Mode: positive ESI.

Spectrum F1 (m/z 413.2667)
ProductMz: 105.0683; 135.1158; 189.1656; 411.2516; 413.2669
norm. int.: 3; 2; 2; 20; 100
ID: C24H38NaO4+; most likely C24H38O4 as [M+Na]+. No structure assigned. tR 5.6 min.

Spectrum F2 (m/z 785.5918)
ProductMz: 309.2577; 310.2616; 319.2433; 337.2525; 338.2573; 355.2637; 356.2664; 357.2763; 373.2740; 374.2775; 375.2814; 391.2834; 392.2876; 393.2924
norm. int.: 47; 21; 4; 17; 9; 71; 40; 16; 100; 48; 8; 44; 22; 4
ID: Best ion formula, uncertain: C48H81O8+. Estimated probability 0.58. tR 5.8 min.
Annotated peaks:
309.2577 = C23H33+
337.2525 = C24H33O+
355.2637 = C24H35O2+
373.2740 = C24H37O3+
391.2834 = C24H39O4+

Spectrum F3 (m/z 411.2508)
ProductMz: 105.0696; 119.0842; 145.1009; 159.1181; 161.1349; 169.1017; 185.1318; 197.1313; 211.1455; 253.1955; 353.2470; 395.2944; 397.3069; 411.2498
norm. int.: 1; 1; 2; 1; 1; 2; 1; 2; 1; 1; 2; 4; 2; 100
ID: Best ion formula, uncertain: C24H36NaO4+. tR 5.9 min.

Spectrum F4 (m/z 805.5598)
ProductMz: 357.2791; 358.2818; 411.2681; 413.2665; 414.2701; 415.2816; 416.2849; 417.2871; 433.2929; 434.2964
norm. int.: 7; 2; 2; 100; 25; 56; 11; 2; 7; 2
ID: [M+Na]+ of C48H78O8; a weak lead is CC(CCC(=O)O)C1CCC2C3C(O)CC4CC(OC(=O)CCC(C)C5CCC6C7C(O)CC8CC(O)CCC8(C)C7CC(O)C56C)CCC4(C)C3CCC12C or something close to it. This ion alone may not settle the call. Estimated probability 0.51. tR 6.2 min.
Annotated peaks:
357.2791 = C24H37O2+
413.2665 = C24H38NaO4+
415.2816 = C24H40NaO4+
433.2929 = C24H42NaO5+

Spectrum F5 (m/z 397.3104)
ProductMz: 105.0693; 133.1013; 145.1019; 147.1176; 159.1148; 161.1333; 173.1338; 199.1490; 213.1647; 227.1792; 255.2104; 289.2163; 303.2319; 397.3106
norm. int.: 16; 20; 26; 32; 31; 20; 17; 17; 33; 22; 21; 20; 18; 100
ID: C27H41O2+; most likely C27H44O4 as [M+H-2H2O]+. No structure assigned. Likely class: Steroids and steroid derivatives. Estimated probability 0.77. tR 6.2 min.
Annotated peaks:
105.0693 = C8H9+
133.1013 = C10H13+
145.1019 = C11H13+
147.1176 = C11H15+
161.1333 = C12H17+
199.1490 = C15H19+ (loss of C12H22O2)
213.1647 = C16H21+ (loss of C11H20O2)
227.1792 = C17H23+ (loss of C10H18O2)
255.2104 = C19H27+ (loss of C8H14O2)
289.2163 = C19H29O2+ (loss of C8H12)
303.2319 = C20H31O2+ (loss of C7H10)
397.3106 = C27H41O2+ (precursor)

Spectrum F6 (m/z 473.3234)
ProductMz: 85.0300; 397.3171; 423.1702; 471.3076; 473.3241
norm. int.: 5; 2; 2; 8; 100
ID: Best ion formula, uncertain: C27H46NaO5+. tR 6.2 min.

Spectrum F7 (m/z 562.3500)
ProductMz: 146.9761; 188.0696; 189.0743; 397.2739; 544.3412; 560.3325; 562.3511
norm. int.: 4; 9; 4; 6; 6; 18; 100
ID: The ion is C33H49NNaO5+. tR 6.4 min.

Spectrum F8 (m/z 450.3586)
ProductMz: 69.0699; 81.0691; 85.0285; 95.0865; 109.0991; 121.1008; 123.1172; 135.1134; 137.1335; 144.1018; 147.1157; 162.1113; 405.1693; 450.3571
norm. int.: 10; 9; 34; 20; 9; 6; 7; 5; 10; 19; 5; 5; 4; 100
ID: The ion is C27H48NO4+. This scan alone may not settle the call. Estimated probability 0.97. tR 6.7 min.
Annotated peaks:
69.0699 = C5H9+
81.0691 = C6H9+
85.0285 = C4H5O2+
95.0865 = C7H11+
121.1008 = C9H13+
123.1172 = C9H15+
137.1335 = C10H17+
144.1018 = C7H14NO2+
450.3571 = C27H48NO4+ (precursor)

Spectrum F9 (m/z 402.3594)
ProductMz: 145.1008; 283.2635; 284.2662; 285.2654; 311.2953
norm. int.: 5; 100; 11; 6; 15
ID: Best ion formula, uncertain: C23H48NO4+. This scan alone may not settle the call. Estimated probability 0.87. tR 6.8 min.
Annotated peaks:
145.1008 = C11H13+
283.2635 = C18H35O2+ (loss of C5H13NO2)
311.2953 = C20H39O2+ (loss of C3H9NO2)

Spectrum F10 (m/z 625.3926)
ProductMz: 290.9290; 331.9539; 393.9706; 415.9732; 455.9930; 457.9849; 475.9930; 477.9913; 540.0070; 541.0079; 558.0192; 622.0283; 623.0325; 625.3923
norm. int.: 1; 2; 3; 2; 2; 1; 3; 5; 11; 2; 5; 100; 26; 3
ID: Best ion formula, uncertain: C34H57O10+. This spectrum alone may not be enough to confirm it. Some main peaks are unassigned, so the spectrum may be mixed. tR 6.9 min.

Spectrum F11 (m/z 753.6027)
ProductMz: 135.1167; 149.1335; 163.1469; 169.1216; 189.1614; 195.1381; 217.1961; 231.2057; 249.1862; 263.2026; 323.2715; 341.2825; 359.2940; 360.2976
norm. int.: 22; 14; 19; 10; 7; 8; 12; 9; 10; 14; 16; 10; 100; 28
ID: Low-mass fragments fit 135.1167 C10H15+. No formula scored well. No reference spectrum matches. tR 7.1 min.

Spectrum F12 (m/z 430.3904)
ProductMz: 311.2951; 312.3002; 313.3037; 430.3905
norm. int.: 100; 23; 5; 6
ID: [M]+ of C25H52NO4; a weak lead is bis(2-hydroxyethyl)-methyl-(2-octadecanoyloxyethyl)azanium, CCCCCCCCCCCCCCCCCC(=O)OCC[N+](C)(CCO)CCO or something close to it. Estimated probability 0.62. tR 7.4 min.
Annotated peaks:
311.2951 = C20H39O2+ (loss of C5H13NO2)
430.3905 = C25H52NO4+ (precursor)
Ranked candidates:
bis(2-hydroxyethyl)-methyl-(2-octadecanoyloxyethyl)azanium, CCCCCCCCCCCCCCCCCC(=O)OCC[N+](C)(CCO)CCO as [M]+, p=62%
2-(2-prop-2-enoxyethoxy)ethyl octadecanoate, C=CCOCCOCCOC(=O)CCCCCCCCCCCCCCCCC as [M+NH4]+, p=4%
2-[2-[2-(methylamino)ethoxy]ethoxy]ethyl octadecanoate, CCCCCCCCCCCCCCCCCC(=O)OCCOCCOCCNC as [M+H]+, p=3%
none of these, p=31%

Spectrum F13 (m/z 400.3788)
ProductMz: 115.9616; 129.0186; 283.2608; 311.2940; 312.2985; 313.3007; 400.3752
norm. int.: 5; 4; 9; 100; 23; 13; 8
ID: The ion is C24H50NO3+. This scan alone may not settle the call. Estimated probability 0.97. tR 7.6 min.
Annotated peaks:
311.2940 = C20H39O2+ (loss of C4H11NO)
400.3752 = C24H50NO3+ (precursor)
Ranked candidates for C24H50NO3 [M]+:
2-hydroxyethyl-dimethyl-(2-octadecanoyloxyethyl)azanium, CCCCCCCCCCCCCCCCCC(=O)OCC[N+](C)(C)CCO, p=42%
none of these, p=58%

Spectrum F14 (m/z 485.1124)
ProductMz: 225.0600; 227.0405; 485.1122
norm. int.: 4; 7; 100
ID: Likely siloxane background ion. This scan alone may not settle the call. Estimated probability 0.93. tR 7.9 min.

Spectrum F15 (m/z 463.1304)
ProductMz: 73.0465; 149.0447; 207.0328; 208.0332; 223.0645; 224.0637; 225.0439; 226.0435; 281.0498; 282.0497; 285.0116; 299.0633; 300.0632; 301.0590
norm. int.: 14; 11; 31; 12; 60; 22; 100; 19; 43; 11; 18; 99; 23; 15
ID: Low-mass fragments fit 149.0447 C5H9O5+. No formula scored well. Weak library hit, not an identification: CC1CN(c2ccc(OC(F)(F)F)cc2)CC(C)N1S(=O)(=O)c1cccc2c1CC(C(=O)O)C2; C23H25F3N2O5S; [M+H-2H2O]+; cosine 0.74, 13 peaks. tR 7.9 min.

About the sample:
Organism or sample type: Acinonyx jubatus
Acquired on: maXis
Preparation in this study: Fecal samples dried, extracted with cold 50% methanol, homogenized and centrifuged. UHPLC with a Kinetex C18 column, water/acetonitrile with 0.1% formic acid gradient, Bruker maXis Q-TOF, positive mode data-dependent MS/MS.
Material: feces
Method: C18 UHPLC, maXis Q-TOF, positive mode
Treatment: diet transition phase 2
Extract: 50% methanol
Project: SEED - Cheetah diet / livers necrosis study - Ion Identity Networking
Keywords: cheetah, liver, diet, food, fecal
